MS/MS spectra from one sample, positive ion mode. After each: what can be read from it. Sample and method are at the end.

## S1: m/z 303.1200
strong (>30%): 271.093 [C11H15N2O6+ (CH4O lost)] 285.108 [C12H17N2O6+ (H2O lost)] 303.118 [C12H19N2O7+ (precursor)]
medium (5-30%): 235.071 [C11H11N2O4+ (CH8O3 lost)]
weak (<5%): 108.044 110.060 [C6H8NO+] 119.060 121.076 122.060 124.039 136.039 137.071 143.032 147.055 149.071 [C8H9N2O+] 164.034 165.066 175.050 179.081 [C9H11N2O2+] 181.096 182.936 193.061 [C9H9N2O3+] 194.935 196.951 207.077 [C10H11N2O3+ (C2H8O4 lost)] 208.950 209.092 221.056 [C10H9N2O4+ (C2H10O3 lost)] 239.066 239.102 [C11H15N2O4+ (CH2O2 + H2O lost)] 253.082 [C11H13N2O5+ (CH6O2 lost)] 267.097
What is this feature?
Ion C12H19N2O7+, likely [M+H]+ of C12H18N2O7; structure open. Confidence 0.89. tR 34 s.

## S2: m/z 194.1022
strong (>30%): 84.045 [C4H6NO+] 135.044 144.066 [C6H10NO3+ (CH6O2 lost)]
medium (5-30%): 87.044 [C4H7O2+] 98.060 [C5H8NO+ (C2H8O4 lost)] 112.039 [C5H6NO2+ (C2H10O3 lost)] 116.071 [C5H10NO2+ (C2H6O3 lost)] 130.050 [C5H8NO3+ (C2H8O2 lost)] 145.050 [C6H9O4+ (CH7NO lost)] 162.076 [C6H12NO4+ (CH4O lost)]
weak (<5%): 86.060 97.028 99.044 107.049 127.039 176.092 [C7H14NO4+ (H2O lost)] 188.925
What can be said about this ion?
Ion C7H16NO5+, likely [M+H]+ of C7H15NO5; structure open. Confidence 0.88. tR 34 s.

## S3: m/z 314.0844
strong (>30%): 296.074 [C11H15NNaO7+ (H2O lost)] 314.084 [C11H17NNaO8+ (precursor)]
medium (5-30%): 97.029 [C5H5O2+] 136.062 224.053 [C8H11NNaO5+ (C3H6O3 lost)]
weak (<5%): 117.055 152.032 [C5H7NNaO3+] 278.061
Annotation?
[M+Na]+ of C11H17NO8; a weak lead is N-Fructosyl pyroglutamate, O=C(O)C1CCC(=O)N1CC1(O)OC(CO)C(O)C1O or something close to it. Confidence 0.52. tR 35 s.
Candidates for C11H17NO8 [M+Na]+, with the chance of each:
- N-Fructosyl pyroglutamate, O=C(O)C1CCC(=O)N1CC1(O)OC(CO)C(O)C1O, p=17%
- O=C(O)C1CCC(=O)N1CC1(O)OCC(O)C(O)C1O, p=9%
- none of these, p=74%

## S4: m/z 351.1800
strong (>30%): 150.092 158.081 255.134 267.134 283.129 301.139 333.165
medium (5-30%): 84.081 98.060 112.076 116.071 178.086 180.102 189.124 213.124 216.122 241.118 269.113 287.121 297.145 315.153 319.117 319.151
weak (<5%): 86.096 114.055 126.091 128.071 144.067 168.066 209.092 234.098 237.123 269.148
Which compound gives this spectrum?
Low-mass fragments fit 158.081 C7H12NO3+, 150.092 C9H12NO+, 116.071 C5H10NO2+, 112.076 C6H10NO+, 98.060 C5H8NO+, 84.081 C5H10N+. tR 36 s.

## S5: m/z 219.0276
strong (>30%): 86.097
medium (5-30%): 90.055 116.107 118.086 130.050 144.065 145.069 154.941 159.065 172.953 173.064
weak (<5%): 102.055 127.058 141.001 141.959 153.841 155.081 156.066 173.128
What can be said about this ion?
Low-mass fragments fit 144.065 C6H10NO3+, 130.050 C5H8NO3+, 90.055 C3H8NO2+. tR 39 s.

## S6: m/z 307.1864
strong (>30%): 114.091 [C6H12NO+] 211.144 [C11H19N2O2+ (C2H8O4 lost)]
medium (5-30%): 98.060 [C5H8NO+] 166.087 [C9H12NO2+] 179.118 [C10H15N2O+] 180.102 [C10H14NO2+] 197.128 [C10H17N2O2+] 225.124 [C11H17N2O3+ (C2H10O3 lost)] 225.160 [C12H21N2O2+ (CH6O4 lost)] 239.139 [C12H19N2O3+ (CH8O3 lost)] 253.155 [C13H21N2O3+ (3 H2O lost)] 257.149 [C12H21N2O4+ (CH6O2 lost)] 275.160 [C12H23N2O5+ (CH4O lost)] 289.176 [C13H25N2O5+ (H2O lost)]
weak (<5%): 84.081 86.097 138.092 152.107 [C9H14NO+] 165.103 169.134 207.113 221.129 243.134 [C11H19N2O4+ (C2H8O2 lost)] 307.185 [C13H27N2O6+ (precursor)]
Best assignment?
Ion C13H27N2O6+, likely [M+H]+ of C13H26N2O6; structure open. Class: Organooxygen compounds. This scan alone may not settle the call. Confidence 0.90. tR 40 s.
Candidates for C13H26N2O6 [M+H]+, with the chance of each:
- CC(=O)NCCCCCNCC(=O)C(O)C(O)C(O)CO (in silico), p=16%
- CC(=O)NCCCCCNCC1(O)OC(CO)C(O)C1O (in silico), p=3%
- none of these, p=81%

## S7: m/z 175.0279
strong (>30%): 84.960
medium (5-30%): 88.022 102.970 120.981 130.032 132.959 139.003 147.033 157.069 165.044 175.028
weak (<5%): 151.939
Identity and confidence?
Reads as calcium adduct ion (CaC5H11O4+). Confidence 0.74. tR 40 s.

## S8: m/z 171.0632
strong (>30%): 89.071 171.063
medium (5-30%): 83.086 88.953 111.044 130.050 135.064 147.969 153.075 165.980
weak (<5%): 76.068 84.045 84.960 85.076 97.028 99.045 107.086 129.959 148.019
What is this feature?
The ion is C6H12NaO4+. This ion alone may not settle the call. tR 41 s.

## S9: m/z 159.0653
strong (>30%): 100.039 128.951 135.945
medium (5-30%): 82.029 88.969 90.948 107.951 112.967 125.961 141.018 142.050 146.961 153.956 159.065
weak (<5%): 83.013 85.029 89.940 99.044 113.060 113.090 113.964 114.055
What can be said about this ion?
Best ion formula, uncertain: C7H11O4+. Much of the strong signal is not assigned to this ion. tR 45 s.

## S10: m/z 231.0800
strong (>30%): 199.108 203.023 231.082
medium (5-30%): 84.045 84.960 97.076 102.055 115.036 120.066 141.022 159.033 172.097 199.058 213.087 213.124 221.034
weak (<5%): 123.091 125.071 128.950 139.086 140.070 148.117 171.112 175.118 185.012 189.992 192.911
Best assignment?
Low-mass fragments fit 123.091 C7H11N2+, 120.066 C4H10NO3+, 102.055 C4H8NO2+, 97.076 C5H9N2+, 84.045 C4H6NO+. tR 46 s.

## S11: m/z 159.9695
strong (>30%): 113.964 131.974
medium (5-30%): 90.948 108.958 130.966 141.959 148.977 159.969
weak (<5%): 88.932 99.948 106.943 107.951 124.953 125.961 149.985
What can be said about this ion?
Likely inorganic or metal-containing ion. Confidence 0.80. tR 49 s.

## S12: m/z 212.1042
strong (>30%): 166.098 [C8H12N3O+ (CH2O2 lost)] 195.077 [C9H11N2O3+ (NH3 lost)] 212.104 [C9H14N3O3+ (precursor)]
medium (5-30%): 125.071 [C6H9N2O+ (C3H5NO2 lost)] 153.066 [C7H9N2O2+ (C2H5NO lost)] 184.108 [C8H14N3O2+ (CO lost)]
weak (<5%): 126.055 138.103 180.113 193.930 194.081
Best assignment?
Ion C9H14N3O3+, likely [M+H]+ of C9H13N3O3; structure open. Class: Carboxylic acids and derivatives. Confidence 0.72. tR 50 s.

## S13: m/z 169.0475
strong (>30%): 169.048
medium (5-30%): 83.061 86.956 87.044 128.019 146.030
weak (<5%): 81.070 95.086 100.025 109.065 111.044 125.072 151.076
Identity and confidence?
Best ion formula, uncertain: C6H10NaO4+. This scan alone may not settle the call. tR 53 s.

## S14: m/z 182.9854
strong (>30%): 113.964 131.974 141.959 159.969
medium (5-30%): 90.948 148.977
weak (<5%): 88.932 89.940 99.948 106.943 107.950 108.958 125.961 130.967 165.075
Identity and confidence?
Likely inorganic or metal-containing ion. Confidence 0.80. tR 55 s.

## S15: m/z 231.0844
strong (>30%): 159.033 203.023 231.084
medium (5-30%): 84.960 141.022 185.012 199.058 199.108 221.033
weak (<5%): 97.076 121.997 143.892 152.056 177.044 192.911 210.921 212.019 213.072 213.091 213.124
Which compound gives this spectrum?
Best ion formula, uncertain: C8H16NaO6+. Much of the strong signal is not assigned to this ion. tR 56 s.

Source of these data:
Organism or sample type: Serratia plymuthica
Instrument: Q-Exactive
Preparation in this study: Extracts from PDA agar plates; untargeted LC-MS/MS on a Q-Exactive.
Treatment: monoculture
Medium: PDA agar
Data set: Fusarium - Serratia Interaction
Repository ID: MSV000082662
